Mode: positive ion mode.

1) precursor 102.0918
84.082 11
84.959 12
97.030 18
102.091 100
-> Tentative composition C5H12NO+. Elutes at 0.8 min.

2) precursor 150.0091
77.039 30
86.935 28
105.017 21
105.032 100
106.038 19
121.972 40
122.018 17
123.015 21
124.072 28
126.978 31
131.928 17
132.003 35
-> No annotation. Elutes at 1.0 min.

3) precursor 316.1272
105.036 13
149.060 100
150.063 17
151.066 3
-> [M+H]+ of C18H18O5; best candidate, uncertain: Diethylene glycol dibenzoate, O=C(OCCOCCOC(=O)c1ccccc1)c1ccccc1. The selected precursor is its M+1 isotope peak. (p = 0.55). Elutes at 1.6 min.

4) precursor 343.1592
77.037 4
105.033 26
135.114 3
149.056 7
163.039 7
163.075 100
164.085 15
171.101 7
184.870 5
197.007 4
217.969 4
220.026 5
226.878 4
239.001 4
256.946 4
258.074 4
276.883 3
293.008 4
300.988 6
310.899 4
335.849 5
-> Candidate ion formulas, none certain: C13H27O10+ (40% of fragment height). Elutes at 2.1 min.

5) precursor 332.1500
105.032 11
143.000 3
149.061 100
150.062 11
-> Tentative composition C18H22NO5+. Another ion of the same compound would help confirm this. Elutes at 2.3 min.

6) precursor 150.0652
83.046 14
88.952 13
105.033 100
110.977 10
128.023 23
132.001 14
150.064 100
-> Tentative composition C7H8N3O+. A better scan would help confirm this. Elutes at 2.3 min.

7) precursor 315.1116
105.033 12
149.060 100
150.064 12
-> Candidate ion formulas, none certain: C12H19N4O4S+ (89% of fragment height). Elutes at 2.8 min.

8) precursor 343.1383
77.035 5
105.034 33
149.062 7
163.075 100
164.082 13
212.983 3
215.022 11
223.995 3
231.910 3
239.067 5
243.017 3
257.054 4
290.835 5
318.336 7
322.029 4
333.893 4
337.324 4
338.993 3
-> Tentative composition C16H23O8+. Another ion of the same compound would help confirm this. (p = 0.51). Elutes at 2.9 min.
Peaks:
- 105.034 = C7H5O+
- 163.075 = C10H11O2+ (loss of C6H12O6)

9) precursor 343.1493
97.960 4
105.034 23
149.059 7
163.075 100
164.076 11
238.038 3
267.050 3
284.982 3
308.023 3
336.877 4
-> Candidate ion formulas, none certain: C15H23N2O7+ (46% of fragment height). Elutes at 3.0 min.

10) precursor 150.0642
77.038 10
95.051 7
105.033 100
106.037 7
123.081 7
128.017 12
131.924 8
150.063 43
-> Low-mass fragments fit 77.038 C6H5+. Elutes at 3.4 min.

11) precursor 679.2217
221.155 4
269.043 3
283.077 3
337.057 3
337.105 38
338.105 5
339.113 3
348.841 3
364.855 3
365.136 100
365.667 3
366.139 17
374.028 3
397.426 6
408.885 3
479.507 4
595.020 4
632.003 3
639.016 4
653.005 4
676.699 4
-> Candidate ion formulas, none certain: C27H39N2O18+ (59% of fragment height). Elutes at 4.4 min.

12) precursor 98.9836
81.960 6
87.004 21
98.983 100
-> Tentative composition H4O4P+. May be an in-source fragment. Elutes at 4.7 min.

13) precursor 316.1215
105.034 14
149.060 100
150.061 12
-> Candidate ion formulas, none certain: C14H22NO5S+ (48% of fragment height). Elutes at 4.8 min.

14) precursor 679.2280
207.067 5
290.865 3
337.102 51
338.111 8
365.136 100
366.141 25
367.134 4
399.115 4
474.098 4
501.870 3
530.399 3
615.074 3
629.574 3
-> Candidate ion formulas, none certain: C38H35N2O10+ (65% of fragment height). Elutes at 5.0 min.

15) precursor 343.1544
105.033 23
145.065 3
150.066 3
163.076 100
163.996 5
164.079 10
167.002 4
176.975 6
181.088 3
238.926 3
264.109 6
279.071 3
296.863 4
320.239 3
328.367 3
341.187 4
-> [M+H]+ of C20H22O5; best candidate, uncertain: Di(propylene glycol) dibenzoate, CC(COCC(C)OC(=O)c1ccccc1)OC(=O)c1ccccc1. A better scan would help confirm this. (p = 0.64). Elutes at 5.1 min.
Chance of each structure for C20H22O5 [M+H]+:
- Di(propylene glycol) dibenzoate, CC(COCC(C)OC(=O)c1ccccc1)OC(=O)c1ccccc1 (64%)
- 2-(2-benzoyloxypropoxy)propyl benzoate, CC(COC(=O)c1ccccc1)OCC(C)OC(=O)c1ccccc1 (8%)
- 3-(3-benzoyloxypropoxy)propyl benzoate, O=C(OCCCOCCCOC(=O)c1ccccc1)c1ccccc1 (7%)
- 2-(1-benzoyloxypropan-2-yloxy)propyl benzoate, CC(COC(=O)c1ccccc1)OC(C)COC(=O)c1ccccc1 (7%)
- other (14%)
Peaks:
- 105.033 = C7H5O+
- 163.076 = C10H11O2+ (loss of C10H12O3)

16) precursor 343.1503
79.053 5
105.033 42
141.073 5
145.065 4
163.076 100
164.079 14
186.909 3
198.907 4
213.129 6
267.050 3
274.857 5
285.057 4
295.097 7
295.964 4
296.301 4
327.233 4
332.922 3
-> Candidate ion formulas, none certain: C15H23N2O7+ (42% of fragment height). Elutes at 6.0 min.

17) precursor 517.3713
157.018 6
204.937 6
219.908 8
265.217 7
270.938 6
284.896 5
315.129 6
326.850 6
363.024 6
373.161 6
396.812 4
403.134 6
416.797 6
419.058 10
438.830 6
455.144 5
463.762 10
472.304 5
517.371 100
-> Tentative composition C26H54NaO8+. A better scan would help confirm this. Elutes at 6.4 min.

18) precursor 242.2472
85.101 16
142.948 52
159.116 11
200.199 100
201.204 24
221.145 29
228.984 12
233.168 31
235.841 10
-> Tentative composition C15H32NO+. Elutes at 6.5 min.

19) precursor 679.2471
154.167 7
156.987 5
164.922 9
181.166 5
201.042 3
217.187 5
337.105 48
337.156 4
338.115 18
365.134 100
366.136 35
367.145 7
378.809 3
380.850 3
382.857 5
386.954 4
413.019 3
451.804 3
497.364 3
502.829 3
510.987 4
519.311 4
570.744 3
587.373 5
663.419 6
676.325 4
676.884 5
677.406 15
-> Candidate ion formulas, none certain: C33H40N2NaO12+ (52% of fragment height). Elutes at 6.9 min.

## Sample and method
Sample origin: Homo sapiens
Mass spectrometer: maXis
Material: feces
Project: Danone fermentation study
MassIVE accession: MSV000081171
